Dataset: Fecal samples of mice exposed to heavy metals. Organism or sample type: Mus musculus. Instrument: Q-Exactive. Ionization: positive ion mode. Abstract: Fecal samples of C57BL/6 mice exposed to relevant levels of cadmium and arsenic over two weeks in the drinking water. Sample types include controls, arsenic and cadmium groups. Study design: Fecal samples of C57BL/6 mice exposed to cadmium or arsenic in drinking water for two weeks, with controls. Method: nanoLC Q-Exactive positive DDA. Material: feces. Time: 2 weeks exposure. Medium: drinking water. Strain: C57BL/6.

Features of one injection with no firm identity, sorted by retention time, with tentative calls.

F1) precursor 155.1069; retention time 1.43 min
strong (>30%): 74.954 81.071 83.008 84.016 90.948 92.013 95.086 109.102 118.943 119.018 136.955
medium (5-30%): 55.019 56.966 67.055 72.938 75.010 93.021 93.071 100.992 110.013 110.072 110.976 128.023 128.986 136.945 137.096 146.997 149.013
The ion is C9H15O2+. Much of the strong signal is not assigned to this ion.

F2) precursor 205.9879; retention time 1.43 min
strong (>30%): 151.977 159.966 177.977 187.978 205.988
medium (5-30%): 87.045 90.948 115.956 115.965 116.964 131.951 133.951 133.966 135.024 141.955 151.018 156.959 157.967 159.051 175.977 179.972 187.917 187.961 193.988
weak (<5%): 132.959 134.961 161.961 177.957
Likely inorganic or metal-containing ion. Estimated probability 0.80.

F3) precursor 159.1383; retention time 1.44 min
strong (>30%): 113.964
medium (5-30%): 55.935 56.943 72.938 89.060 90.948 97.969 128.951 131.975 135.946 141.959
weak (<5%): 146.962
C9H19O2+; most likely C9H18O2 as [M+H]+. No structure assigned. Much of the strong signal is not assigned to this ion.

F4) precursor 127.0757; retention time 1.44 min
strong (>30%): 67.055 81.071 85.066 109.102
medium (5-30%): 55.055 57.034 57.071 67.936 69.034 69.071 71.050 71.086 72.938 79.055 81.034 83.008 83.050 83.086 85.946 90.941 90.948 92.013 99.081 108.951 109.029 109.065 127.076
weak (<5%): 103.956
C7H11O2+; most likely C7H10O2 as [M+H]+. No structure assigned. Estimated probability 0.90.
Peak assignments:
  m/z 55.055 C4H7+ loss of C3H4O2
  m/z 57.034 C3H5O+ loss of C4H6O
  m/z 57.071 C4H9+ loss of C3H2O2
  m/z 67.055 C5H7+ loss of C2H4O2
  m/z 69.034 C4H5O+ loss of C3H6O
  m/z 69.071 C5H9+ loss of C2H2O2
  m/z 71.050 C4H7O+ loss of C3H4O
  m/z 71.086 C5H11+ loss of C2O2
  m/z 79.055 C6H7+ loss of CH4O2
  m/z 81.034 C5H5O+ loss of C2H6O
  m/z 81.071 C6H9+ loss of CH2O2
  m/z 83.050 C5H7O+ loss of C2H4O
  m/z 83.086 C6H11+ loss of CO2
  m/z 85.066 C5H9O+ loss of C2H2O
  m/z 99.081 C6H11O+ loss of CO
  m/z 109.065 C7H9O+ loss of H2O
  m/z 127.076 C7H11O2+ precursor

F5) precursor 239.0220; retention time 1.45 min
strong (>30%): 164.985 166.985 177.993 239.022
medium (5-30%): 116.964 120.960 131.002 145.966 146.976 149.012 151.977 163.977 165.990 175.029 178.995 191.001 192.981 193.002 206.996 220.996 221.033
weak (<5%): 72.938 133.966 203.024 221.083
Likely metal adduct ion. Estimated probability 0.64.

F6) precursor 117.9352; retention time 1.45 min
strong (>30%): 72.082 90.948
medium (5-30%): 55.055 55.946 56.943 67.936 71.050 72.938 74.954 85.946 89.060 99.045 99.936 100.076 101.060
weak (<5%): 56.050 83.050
No confident match or formula.

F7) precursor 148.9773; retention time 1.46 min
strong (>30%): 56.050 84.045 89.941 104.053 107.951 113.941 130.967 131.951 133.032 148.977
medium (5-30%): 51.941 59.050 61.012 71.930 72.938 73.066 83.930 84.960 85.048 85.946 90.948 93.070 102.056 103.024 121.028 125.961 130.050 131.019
Probably not a sample metabolite as such: iron adduct ion, FeC2H7NO3+. Estimated probability 0.97.

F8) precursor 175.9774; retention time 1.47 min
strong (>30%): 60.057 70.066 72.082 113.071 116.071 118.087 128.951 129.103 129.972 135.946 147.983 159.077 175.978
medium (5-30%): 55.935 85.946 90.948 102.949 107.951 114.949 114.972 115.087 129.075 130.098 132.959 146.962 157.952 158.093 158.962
Probably not a sample metabolite as such: iron adduct ion, FeC4H8O4+. Estimated probability 0.97.
